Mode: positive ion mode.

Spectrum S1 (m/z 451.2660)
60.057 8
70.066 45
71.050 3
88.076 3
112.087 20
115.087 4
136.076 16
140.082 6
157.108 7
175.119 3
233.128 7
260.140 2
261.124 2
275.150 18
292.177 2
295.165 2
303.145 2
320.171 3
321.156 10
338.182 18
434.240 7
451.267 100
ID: Mass differences fit NH3 to 434.240. [M+H]+ of C21H34N6O5; a weak lead is Arg-Tyr-Ile, CCC(C)C(NC(=O)C(Cc1ccc(O)cc1)NC(=O)C(N)CCCN=C(N)N)C(=O)O or something close to it. Energy setting: 30.

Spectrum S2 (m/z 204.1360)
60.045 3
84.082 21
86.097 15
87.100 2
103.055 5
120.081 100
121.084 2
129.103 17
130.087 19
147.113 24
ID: Small ions: 147.113 C6H15N2O2+, 130.087 C6H12NO2+, 129.103 C6H13N2O+. Energy setting: 30.

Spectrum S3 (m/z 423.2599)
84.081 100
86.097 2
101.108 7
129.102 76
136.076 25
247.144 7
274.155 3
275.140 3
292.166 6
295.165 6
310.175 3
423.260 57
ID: C21H35N4O5+; most likely C21H34N4O5 as [M+H]+. No structure assigned. Energy setting: 30.
Structure candidates for C21H34N4O5 [M+H]+, most likely first: Lys-Tyr-Leu, CC(C)CC(NC(=O)C(Cc1ccc(O)cc1)NC(=O)C(N)CCCCN)C(=O)O 0.30; Lys-Tyr-Ile, CCC(C)C(NC(=O)C(Cc1ccc(O)cc1)NC(=O)C(N)CCCCN)C(=O)O 0.14; other 0.56

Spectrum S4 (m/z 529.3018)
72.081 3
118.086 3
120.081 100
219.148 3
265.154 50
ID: [2M+H]+ of C14H20N2O3; a weak lead is Phenylalanylvaline, CC(C)C(NC(=O)C(N)Cc1ccccc1)C(=O)O or something close to it. This ion alone may not settle the call. Energy setting: 30.

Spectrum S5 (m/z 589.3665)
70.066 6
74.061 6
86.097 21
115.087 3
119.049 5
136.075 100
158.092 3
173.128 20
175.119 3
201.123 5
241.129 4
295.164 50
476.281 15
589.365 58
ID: C25H49N8O8+; most likely C25H48N8O8 as [M+H]+. No structure assigned. This scan alone may not settle the call. Energy setting: 30.

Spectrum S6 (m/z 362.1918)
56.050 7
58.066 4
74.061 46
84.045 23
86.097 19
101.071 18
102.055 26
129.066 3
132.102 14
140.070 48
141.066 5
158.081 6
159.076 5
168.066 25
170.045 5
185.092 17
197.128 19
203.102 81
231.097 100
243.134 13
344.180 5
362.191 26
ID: [M+H]+ of C15H27N3O7; a weak lead is Thr-Glu-Ile, CCC(C)C(NC(=O)C(CCC(=O)O)NC(=O)C(N)C(C)O)C(=O)O or something close to it. Likely class: Polypeptides. Energy setting: 30.
Structure candidates for C15H27N3O7 [M+H]+, most likely first: Thr-Glu-Leu, CC(C)CC(NC(=O)C(CCC(=O)O)NC(=O)C(N)C(C)O)C(=O)O 0.25; Thr-Glu-Ile, CCC(C)C(NC(=O)C(CCC(=O)O)NC(=O)C(N)C(C)O)C(=O)O 0.09; other 0.66

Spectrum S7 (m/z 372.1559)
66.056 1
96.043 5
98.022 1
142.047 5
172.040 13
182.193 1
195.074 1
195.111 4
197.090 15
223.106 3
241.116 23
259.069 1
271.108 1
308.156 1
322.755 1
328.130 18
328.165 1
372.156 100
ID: [M+Na]+ of C14H27N3O5S; a weak lead is Thr-Val-Met, CSCCC(NC(=O)C(NC(=O)C(N)C(C)O)C(C)C)C(=O)O or something close to it. Energy setting: 30.
Structure candidates for C14H27N3O5S [M+Na]+, most likely first: Thr-Val-Met, CSCCC(NC(=O)C(NC(=O)C(N)C(C)O)C(C)C)C(=O)O 0.59; other 0.41

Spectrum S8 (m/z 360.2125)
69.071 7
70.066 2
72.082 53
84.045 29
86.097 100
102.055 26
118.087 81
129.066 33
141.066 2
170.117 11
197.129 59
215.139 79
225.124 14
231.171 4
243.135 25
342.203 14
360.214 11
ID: Mass differences fit H2O to 342.203. [M+H]+ of C16H29N3O6; a weak lead is Glu-Ile-Val, CCC(C)C(NC(=O)C(N)CCC(=O)O)C(=O)NC(C(=O)O)C(C)C or something close to it. Energy setting: 30.
Structure candidates for C16H29N3O6 [M+H]+, most likely first: Glu-Ile-Val, CCC(C)C(NC(=O)C(N)CCC(=O)O)C(=O)NC(C(=O)O)C(C)C 0.34; Glu-Leu-Val, CC(C)CC(NC(=O)C(N)CCC(=O)O)C(=O)NC(C(=O)O)C(C)C 0.09; other 0.57

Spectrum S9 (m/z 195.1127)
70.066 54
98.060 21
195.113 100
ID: [M+H]+ of C10H14N2O2; a weak lead is O=C1C2CCCN2C(=O)C2CCCN12 or something close to it. Energy setting: 30.
Structure candidates for C10H14N2O2 [M+H]+, most likely first: O=C1C2CCCN2C(=O)C2CCCN12 0.68; other 0.32

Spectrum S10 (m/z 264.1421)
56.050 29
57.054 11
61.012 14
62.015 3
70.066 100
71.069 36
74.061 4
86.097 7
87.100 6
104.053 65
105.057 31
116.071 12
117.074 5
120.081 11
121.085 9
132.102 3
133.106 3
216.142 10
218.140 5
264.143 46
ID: Small ions: 120.081 C8H10N+, 86.097 C5H12N+. Energy setting: 30.

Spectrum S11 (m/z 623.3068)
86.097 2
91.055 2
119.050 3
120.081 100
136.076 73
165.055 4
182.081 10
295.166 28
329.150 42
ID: Best ion formula, uncertain: C33H43N4O8+. Energy setting: 30.

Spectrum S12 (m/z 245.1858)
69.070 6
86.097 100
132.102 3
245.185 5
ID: [M+H]+ of C12H24N2O3; a weak lead is H-Leu-Ile-OH, CCC(C)C(NC(=O)C(N)CC(C)C)C(=O)O or something close to it. Energy setting: 30.
Structure candidates for C12H24N2O3 [M+H]+, most likely first: Isoleucylisoleucine, CCC(C)C(N)C(=O)NC(C(=O)O)C(C)CC 0.06; Leucylleucine, CC(C)CC(N)C(=O)NC(CC(C)C)C(=O)O 0.05; H-Leu-Ile-OH, CCC(C)C(NC(=O)C(N)CC(C)C)C(=O)O 0.05; H-Ile-Leu-OH, CCC(C)C(N)C(=O)NC(CC(C)C)C(=O)O 0.04; other 0.80

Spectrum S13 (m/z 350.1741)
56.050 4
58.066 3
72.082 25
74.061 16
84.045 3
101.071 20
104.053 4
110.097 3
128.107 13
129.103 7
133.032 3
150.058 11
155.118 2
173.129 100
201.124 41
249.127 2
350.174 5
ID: [M+H]+ of C14H27N3O5S; a weak lead is Thr-Val-Met, CSCCC(NC(=O)C(NC(=O)C(N)C(C)O)C(C)C)C(=O)O or something close to it. Energy setting: 30.
Structure candidates for C14H27N3O5S [M+H]+, most likely first: Thr-Val-Met, CSCCC(NC(=O)C(NC(=O)C(N)C(C)O)C(C)C)C(=O)O 0.53; other 0.47

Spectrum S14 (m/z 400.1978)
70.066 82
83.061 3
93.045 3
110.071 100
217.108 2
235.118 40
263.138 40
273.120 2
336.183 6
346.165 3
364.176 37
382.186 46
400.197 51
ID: [M+H]+ of C20H25N5O4; probably NC(Cc1cnc[nH]1)C(=O)N1CCCC1C(=O)NC(Cc1ccccc1)C(=O)O or a near isomer. Likely class: Polypeptides. Energy setting: 30.
Structure candidates for C20H25N5O4 [M+H]+, most likely first: NC(Cc1cnc[nH]1)C(=O)N1CCCC1C(=O)NC(Cc1ccccc1)C(=O)O 0.77; other 0.23

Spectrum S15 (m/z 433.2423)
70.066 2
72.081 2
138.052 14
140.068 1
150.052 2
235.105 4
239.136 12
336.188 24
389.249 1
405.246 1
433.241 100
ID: Ion formula C20H34N4NaO5+; adduct and structure open. Likely class: Polypeptides. Energy setting: 30.

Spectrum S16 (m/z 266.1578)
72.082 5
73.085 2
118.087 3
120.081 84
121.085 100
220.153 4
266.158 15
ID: Ion formula C14H21N2O3+; adduct and structure open. The selected precursor is its M+1 isotope peak. Energy setting: 30.

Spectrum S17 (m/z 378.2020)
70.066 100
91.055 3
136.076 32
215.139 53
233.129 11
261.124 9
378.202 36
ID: [M+H]+ of C19H27N3O5; a weak lead is Tyr-Pro-Val, CC(C)C(NC(=O)C1CCCN1C(=O)C(N)Cc1ccc(O)cc1)C(=O)O or something close to it. Energy setting: 30.
Structure candidates for C19H27N3O5 [M+H]+, most likely first: Tyr-Pro-Val, CC(C)C(NC(=O)C1CCCN1C(=O)C(N)Cc1ccc(O)cc1)C(=O)O 0.70; other 0.30

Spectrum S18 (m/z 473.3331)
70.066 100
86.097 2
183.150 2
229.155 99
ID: Best ion formula, uncertain: C23H45N4O6+. Energy setting: 30.
Structure candidates for C23H41N3O6 [M+NH4]+, most likely first: CCCCCOC(=O)NC(C(=O)N1CCCC1C(=O)NC(C(=O)O)C(C)CC)C(C)CC 0.30; other 0.70

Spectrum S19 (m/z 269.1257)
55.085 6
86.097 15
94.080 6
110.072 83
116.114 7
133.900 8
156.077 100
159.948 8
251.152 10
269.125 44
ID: Ion formula C11H22KN2O3+; adduct and structure open. This ion alone may not settle the call. Energy setting: 30.

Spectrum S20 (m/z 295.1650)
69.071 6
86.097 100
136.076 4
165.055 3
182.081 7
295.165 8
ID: [M+H]+ of C15H22N2O4; a weak lead is H-Leu-Tyr-OH, CC(C)CC(N)C(=O)NC(Cc1ccc(O)cc1)C(=O)O or something close to it. Energy setting: 30.
Structure candidates for C15H22N2O4 [M+H]+, most likely first: H-Leu-Tyr-OH, CC(C)CC(N)C(=O)NC(Cc1ccc(O)cc1)C(=O)O 0.65; Ile-Tyr, CCC(C)C(N)C(=O)NC(Cc1ccc(O)cc1)C(=O)O 0.11; other 0.24

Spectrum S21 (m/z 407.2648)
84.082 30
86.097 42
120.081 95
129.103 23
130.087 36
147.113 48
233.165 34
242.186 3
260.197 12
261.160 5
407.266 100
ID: [M+H]+ of C21H34N4O4; a weak lead is phenylalanylleucyllysine, CC(C)CC(NC(=O)C(N)Cc1ccccc1)C(=O)NC(CCCCN)C(=O)O or something close to it. Energy setting: 30.
Structure candidates for C21H34N4O4 [M+H]+, most likely first: phenylalanylleucyllysine, CC(C)CC(NC(=O)C(N)Cc1ccccc1)C(=O)NC(CCCCN)C(=O)O 0.68; FIK, CCC(C)C(NC(=O)C(N)Cc1ccccc1)C(=O)NC(CCCCN)C(=O)O 0.04; other 0.28

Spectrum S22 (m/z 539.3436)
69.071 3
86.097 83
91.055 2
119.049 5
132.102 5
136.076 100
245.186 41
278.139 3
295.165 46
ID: Small ions: 136.076 C8H10NO+, 86.097 C5H12N+. Often a marker: 136.076 (tyrosine immonium), 86.097 (leucine or isoleucine immonium); isomers are possible. Candidate ion formulas, none certain: C27H47N4O7+ 0.26. Energy setting: 30.
